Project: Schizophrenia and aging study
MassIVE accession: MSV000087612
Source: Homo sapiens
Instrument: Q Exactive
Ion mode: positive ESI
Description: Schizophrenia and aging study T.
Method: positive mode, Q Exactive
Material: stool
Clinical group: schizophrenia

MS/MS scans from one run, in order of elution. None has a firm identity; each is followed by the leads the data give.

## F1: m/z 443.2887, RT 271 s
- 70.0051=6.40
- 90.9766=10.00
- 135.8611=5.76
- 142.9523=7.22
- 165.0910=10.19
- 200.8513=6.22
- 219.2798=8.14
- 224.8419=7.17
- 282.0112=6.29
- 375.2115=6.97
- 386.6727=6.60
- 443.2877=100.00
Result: Tentative composition C24H40N2NaO4+. This ion alone may not settle the call.

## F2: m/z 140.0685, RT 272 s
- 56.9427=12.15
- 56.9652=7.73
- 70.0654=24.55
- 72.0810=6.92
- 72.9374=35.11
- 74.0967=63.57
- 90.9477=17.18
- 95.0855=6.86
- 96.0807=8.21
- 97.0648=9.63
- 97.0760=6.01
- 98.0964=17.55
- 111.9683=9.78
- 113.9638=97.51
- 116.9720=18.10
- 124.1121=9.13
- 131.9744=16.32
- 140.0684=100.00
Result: Small ions: 72.0810 C4H10N+, 70.0654 C4H8N+. Commonly read as 70.0654 (proline immonium), though other structures fit.

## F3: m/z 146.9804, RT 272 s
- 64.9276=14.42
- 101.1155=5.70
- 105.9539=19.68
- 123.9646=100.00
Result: Reads as inorganic or metal-containing ion.

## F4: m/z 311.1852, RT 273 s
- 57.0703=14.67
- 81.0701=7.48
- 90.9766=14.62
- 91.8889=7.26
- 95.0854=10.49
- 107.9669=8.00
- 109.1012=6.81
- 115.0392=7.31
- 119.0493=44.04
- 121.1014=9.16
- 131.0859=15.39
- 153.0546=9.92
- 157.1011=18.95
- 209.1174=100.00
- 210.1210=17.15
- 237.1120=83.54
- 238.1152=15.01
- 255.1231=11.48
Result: Ion C17H27O5+, likely [M+H]+ of C17H26O5; structure open. This scan alone may not settle the call.
Peak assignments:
- 57.0703 C4H9+
- 81.0701 C6H9+
- 95.0854 C7H11+
- 109.1012 C8H13+
- 115.0392 C5H7O3+
- 119.0493 C8H7O+
- 121.1014 C9H13+
- 131.0859 C10H11+
- 153.0546 C8H9O3+
- 157.1011 C12H13+
- 209.1174 C12H17O3+
- 237.1120 C13H17O4+
- 255.1231 C13H19O5+

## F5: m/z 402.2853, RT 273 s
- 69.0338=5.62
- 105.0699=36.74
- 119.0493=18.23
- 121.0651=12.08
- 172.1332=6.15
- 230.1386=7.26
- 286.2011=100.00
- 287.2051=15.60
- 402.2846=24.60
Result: Tentative composition C21H40NO6+.
Ranked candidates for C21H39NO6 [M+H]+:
- butyl 3-[bis(3-butoxy-3-oxopropyl)amino]propanoate, CCCCOC(=O)CCN(CCC(=O)OCCCC)CCC(=O)OCCCC 41%
- CC(C)COC(=O)CCN(CCC(=O)OCC(C)C)CCC(=O)OCC(C)C 4%
- not listed 55%
Peak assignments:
- 69.0338 C4H5O+
- 105.0699 C8H9+
- 119.0493 C8H7O+
- 121.0651 C8H9O+
- 172.1332 C9H18NO2+
- 230.1386 C11H20NO4+
- 286.2011 C15H28NO4+
- 402.2846 C21H40NO6+ precursor

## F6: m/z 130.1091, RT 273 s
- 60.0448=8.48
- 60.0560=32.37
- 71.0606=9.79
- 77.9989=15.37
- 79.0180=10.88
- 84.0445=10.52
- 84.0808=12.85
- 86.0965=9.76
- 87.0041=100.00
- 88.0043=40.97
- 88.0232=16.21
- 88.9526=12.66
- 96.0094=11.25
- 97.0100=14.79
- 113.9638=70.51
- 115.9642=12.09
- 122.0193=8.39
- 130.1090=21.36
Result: Ion C4H12N5+, likely [M+H]+ of C4H11N5; structure open. Some main peaks are unassigned, so the spectrum may be mixed.

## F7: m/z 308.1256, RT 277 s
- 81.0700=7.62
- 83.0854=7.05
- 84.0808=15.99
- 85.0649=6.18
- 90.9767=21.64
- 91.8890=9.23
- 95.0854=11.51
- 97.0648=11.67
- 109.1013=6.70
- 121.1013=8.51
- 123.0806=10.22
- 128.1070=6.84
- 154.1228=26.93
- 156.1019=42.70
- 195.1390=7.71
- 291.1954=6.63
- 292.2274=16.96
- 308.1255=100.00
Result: Likely Piperine, O=C(C=CC=Cc1ccc2c(c1)OCO2)N1CCCCC1 (C17H19NO3, [M+Na]+). This ion alone may not settle the call.
Peak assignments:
- 81.0700 C6H9+
- 83.0854 C6H11+
- 84.0808 C5H10N+ tetrahydropyridinium (piperidine type)
- 85.0649 C5H9O+
- 95.0854 C7H11+
- 97.0648 C6H9O+
- 109.1013 C8H13+
- 121.1013 C9H13+
- 123.0806 C8H11O+
- 128.1070 C7H14NO+
- 154.1228 C9H16NO+
- 156.1019 C8H14NO2+
- 308.1255 C17H19NNaO3+ precursor

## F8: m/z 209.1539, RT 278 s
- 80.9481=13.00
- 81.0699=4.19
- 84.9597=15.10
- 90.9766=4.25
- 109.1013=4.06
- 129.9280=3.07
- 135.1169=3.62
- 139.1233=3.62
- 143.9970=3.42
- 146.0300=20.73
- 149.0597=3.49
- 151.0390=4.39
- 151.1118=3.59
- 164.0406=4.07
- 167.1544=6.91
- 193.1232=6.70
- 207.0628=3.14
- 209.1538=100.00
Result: Tentative composition C13H21O2+. This scan alone may not settle the call.
